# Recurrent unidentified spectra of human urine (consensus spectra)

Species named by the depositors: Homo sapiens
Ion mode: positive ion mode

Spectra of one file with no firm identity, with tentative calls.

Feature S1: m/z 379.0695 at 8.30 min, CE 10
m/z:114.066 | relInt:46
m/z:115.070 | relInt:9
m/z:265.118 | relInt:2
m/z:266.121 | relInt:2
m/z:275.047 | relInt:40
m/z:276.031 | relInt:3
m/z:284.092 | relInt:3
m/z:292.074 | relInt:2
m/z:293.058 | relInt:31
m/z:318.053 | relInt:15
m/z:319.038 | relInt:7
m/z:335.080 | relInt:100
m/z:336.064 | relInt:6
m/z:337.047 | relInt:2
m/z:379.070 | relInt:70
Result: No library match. No confident formula. Precursor loses CO2 to 335.080. Small ions: 114.066 C4H8N3O+.

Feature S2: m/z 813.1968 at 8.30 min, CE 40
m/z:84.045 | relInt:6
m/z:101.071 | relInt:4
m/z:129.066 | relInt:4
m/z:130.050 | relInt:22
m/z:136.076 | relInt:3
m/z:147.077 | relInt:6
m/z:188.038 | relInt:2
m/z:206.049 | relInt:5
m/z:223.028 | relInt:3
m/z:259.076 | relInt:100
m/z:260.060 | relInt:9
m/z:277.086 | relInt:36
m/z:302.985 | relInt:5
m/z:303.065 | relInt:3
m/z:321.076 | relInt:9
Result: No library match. No confident formula. Small ions: 147.077 C5H11N2O3+, 130.050 C5H8NO3+, 84.045 C4H6NO+.

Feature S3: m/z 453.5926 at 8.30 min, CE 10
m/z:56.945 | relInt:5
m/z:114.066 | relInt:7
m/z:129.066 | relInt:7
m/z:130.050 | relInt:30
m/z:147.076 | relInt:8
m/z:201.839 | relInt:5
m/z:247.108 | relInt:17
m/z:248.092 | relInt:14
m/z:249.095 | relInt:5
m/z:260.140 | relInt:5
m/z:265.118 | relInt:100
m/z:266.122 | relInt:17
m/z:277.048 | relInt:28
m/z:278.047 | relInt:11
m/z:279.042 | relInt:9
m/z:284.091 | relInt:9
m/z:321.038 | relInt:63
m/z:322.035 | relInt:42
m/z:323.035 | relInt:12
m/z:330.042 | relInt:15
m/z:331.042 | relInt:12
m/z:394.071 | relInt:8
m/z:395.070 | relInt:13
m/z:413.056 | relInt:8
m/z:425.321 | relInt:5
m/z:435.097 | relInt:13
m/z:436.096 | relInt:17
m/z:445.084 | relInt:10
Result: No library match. No confident formula. Small ions: 147.076 C5H11N2O3+, 130.050 C5H8NO3+.

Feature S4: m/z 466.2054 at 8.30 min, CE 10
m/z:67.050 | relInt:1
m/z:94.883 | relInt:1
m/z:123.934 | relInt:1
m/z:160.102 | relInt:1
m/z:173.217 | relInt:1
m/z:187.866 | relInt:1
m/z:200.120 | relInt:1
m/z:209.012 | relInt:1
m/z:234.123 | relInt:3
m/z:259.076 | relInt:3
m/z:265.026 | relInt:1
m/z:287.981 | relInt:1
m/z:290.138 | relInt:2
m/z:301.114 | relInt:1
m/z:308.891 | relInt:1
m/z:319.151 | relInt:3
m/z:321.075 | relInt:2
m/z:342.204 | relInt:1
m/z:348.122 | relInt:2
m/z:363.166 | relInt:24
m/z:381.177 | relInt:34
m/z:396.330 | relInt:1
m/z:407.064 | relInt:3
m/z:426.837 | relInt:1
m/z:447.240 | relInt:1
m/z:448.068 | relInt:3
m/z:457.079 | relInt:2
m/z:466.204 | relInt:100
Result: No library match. Tentative formulas, best first: C21H33NNaO9+ (58% of fragment height).

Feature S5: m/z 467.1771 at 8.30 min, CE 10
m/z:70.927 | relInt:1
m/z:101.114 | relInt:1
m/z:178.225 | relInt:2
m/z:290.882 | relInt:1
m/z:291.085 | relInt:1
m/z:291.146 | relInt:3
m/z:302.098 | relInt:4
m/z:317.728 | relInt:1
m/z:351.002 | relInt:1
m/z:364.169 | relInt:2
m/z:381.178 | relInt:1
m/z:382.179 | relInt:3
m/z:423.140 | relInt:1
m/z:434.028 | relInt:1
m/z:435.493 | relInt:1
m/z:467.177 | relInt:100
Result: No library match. No confident formula. Precursor loses C3H2O3 to 381.178, C6H8O6 to 291.146.

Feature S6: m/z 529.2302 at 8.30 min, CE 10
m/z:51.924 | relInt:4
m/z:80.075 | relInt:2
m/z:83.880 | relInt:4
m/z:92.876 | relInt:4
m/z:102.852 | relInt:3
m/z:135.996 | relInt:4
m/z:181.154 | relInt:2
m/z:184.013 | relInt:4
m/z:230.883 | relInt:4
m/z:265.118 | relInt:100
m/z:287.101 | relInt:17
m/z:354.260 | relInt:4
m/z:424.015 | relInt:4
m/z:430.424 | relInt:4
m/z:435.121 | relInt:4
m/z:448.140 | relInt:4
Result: Ion formula C26H33N4O8+; adduct and structure open. A better scan would help confirm this.
Assigned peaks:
  m/z 265.118 C13H17N2O4+
  m/z 287.101 C12H17NO7+•

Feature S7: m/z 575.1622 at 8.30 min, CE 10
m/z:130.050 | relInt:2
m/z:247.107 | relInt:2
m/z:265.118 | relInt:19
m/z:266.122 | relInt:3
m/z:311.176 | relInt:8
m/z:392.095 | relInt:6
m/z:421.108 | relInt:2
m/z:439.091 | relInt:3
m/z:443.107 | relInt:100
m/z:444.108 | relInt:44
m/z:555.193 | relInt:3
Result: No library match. Tentative formulas, best first: C25H27N4O12+ (91% of fragment height).

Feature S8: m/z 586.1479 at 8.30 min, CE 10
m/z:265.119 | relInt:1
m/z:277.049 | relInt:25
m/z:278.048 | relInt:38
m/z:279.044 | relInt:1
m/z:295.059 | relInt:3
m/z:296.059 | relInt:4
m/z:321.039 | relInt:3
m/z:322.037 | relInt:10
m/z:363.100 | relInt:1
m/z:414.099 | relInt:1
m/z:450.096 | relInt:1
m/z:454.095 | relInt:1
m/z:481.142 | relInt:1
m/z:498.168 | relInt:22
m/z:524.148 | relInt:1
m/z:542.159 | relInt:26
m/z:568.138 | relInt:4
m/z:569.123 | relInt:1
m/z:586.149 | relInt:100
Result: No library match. No confident formula. Precursor loses CO2 to 542.159.

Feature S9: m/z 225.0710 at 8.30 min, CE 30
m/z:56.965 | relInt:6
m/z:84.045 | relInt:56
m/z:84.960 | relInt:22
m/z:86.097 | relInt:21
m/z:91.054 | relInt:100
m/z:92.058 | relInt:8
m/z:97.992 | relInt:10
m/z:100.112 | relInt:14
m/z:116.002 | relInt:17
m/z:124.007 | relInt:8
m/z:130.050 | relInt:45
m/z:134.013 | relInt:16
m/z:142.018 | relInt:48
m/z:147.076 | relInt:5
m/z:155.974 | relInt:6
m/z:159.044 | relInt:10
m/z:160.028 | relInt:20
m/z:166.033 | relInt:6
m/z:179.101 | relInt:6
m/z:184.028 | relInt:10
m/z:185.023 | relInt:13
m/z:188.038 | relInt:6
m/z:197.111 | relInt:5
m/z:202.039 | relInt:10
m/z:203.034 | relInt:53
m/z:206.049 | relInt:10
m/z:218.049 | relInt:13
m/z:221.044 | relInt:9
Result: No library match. No confident formula. Small ions: 91.054 C7H7+, 84.045 C4H6NO+. Commonly read as 91.054 (benzyl or tropylium), 84.045 (glutamate or glutamine fragment), though other structures fit.

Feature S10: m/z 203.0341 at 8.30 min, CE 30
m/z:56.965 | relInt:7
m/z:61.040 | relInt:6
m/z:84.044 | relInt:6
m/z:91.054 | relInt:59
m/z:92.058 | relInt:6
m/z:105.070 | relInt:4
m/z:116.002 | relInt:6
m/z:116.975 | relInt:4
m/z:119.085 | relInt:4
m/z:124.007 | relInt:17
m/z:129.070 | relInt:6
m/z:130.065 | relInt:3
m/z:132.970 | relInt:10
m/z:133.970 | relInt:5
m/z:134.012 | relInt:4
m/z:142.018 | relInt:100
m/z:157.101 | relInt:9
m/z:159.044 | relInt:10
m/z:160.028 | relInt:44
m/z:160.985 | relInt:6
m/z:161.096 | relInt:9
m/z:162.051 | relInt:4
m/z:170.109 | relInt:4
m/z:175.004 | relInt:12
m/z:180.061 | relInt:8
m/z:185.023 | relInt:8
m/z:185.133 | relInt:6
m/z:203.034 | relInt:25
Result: Best ion formula, uncertain: C11H7O4+. Much of the strong signal is not assigned to this ion.

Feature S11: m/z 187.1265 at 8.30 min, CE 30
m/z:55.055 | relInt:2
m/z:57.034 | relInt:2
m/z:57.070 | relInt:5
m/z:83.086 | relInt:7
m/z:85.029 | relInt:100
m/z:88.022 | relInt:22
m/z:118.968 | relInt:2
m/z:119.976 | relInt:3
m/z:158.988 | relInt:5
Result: Best ion formula, uncertain: C9H19N2S+. The call may need more than this one scan. Much of the strong signal is not assigned to this ion.

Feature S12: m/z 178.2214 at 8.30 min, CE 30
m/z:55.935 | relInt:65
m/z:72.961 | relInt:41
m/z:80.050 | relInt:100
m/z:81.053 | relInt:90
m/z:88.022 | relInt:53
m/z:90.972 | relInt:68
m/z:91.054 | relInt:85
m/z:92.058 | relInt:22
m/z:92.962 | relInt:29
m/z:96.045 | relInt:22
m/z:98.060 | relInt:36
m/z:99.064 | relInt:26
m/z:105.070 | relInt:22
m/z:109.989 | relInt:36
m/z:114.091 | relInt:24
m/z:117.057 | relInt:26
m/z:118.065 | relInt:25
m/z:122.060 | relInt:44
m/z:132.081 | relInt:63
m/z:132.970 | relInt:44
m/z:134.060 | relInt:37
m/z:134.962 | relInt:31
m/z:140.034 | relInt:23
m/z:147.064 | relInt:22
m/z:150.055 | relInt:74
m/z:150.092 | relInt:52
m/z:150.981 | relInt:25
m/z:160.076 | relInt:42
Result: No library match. No confident formula.

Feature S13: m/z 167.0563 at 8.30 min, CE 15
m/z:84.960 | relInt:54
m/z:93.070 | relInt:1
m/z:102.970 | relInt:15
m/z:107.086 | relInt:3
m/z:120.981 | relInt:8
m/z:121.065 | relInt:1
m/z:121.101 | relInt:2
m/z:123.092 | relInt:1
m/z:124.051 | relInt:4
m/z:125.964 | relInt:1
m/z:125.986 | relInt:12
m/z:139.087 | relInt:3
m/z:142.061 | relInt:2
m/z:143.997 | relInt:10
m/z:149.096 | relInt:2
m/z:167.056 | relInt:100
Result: Best ion formula, uncertain: C6H7N4O2+.

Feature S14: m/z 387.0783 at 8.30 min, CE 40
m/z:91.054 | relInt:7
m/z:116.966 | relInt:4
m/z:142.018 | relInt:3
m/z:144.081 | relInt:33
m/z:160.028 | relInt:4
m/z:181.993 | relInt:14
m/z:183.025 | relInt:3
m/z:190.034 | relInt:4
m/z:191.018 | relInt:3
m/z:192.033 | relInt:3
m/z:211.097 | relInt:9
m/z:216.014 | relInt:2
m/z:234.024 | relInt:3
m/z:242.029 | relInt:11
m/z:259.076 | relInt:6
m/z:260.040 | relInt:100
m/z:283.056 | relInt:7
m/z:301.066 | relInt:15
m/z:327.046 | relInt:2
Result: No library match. No confident formula. Small ions: 144.081 C10H10N+, 91.054 C7H7+.

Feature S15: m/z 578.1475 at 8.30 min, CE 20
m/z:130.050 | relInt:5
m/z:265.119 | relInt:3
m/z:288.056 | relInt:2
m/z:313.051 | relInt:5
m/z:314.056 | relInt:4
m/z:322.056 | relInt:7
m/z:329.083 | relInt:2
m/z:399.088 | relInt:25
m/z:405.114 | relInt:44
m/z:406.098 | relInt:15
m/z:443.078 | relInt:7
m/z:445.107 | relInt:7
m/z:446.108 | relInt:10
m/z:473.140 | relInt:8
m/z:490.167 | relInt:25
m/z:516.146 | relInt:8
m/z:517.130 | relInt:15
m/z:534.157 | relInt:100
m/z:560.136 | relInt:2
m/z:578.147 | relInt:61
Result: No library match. Tentative formulas, best first: C21H28N3O16+ (95% of fragment height). The first would be C21H27N3O16 as [M+H]+. If C21H28N3O16+: main product ions: 534.157 C20H28N3O14+, 517.130 C20H25N2O14+, 516.146 C20H26N3O13+, 490.167 C19H28N3O12+, 473.140 C19H25N2O12+, 443.078 C13H19N2O15+, 406.098 C15H20NO12+, 405.114 C15H21N2O11+, 399.088 C12H19N2O13+, 322.056 C14H12NO8+, 313.051 C8H13N2O11+, 130.050 C5H8NO3+. Precursor loses CO2 to 534.157.

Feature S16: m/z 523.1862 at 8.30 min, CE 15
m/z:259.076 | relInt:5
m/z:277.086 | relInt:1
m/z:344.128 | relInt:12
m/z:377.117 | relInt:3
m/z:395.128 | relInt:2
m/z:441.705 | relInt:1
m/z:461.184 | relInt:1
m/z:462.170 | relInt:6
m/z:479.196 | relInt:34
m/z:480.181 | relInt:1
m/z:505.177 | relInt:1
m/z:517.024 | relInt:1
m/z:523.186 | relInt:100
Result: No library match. Tentative formulas, best first: C31H27N2O6+ (75% of fragment height); C23H31N4O8S+ (75% of fragment height). Precursor loses CO2 to 479.196.

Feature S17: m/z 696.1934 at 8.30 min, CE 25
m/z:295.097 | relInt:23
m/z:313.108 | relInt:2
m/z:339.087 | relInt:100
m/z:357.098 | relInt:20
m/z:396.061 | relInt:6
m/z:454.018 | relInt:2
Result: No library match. Tentative formulas, best first: C34H34NO15+ (56% of fragment height). If C34H34NO15+: fragment formulas: 357.098 C19H17O7+, 339.087 C19H15O6+, 295.097 C18H15O4+.

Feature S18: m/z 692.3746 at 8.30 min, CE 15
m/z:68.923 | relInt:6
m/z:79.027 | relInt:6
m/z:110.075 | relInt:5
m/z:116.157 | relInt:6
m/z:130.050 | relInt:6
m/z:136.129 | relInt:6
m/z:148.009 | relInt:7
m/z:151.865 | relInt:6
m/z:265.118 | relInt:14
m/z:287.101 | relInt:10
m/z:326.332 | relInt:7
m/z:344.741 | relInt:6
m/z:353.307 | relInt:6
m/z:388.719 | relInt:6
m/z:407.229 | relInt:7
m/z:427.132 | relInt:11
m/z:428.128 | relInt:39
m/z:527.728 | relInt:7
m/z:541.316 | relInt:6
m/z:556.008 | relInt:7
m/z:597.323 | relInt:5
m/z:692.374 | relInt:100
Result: Best ion formula, uncertain: C31H50N9O9+. A better scan would help confirm this.
Assigned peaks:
  m/z 130.050 C5H8NO3+
  m/z 265.118 C13H17N2O4+
  m/z 287.101 C11H11N8O2+
  m/z 407.229 C20H31N4O5+
  m/z 427.132 C14H19N8O8+
  m/z 428.128 C13H18N9O8+
  m/z 692.374 C31H50N9O9+ precursor

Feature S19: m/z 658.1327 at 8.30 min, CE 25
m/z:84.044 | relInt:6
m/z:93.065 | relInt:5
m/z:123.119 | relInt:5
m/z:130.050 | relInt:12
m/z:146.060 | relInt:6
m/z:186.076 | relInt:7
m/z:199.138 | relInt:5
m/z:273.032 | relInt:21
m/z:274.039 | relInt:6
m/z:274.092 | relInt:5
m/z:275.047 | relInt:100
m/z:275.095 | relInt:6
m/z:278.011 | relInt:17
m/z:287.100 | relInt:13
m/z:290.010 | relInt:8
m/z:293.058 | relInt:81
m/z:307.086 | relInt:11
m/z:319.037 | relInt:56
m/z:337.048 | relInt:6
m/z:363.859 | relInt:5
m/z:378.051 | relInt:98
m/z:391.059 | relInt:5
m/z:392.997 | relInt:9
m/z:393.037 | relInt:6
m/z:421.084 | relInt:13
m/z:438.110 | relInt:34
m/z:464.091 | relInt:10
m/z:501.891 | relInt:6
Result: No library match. No confident formula. Small ions: 146.060 C9H8NO+, 130.050 C5H8NO3+, 84.044 C4H6NO+.
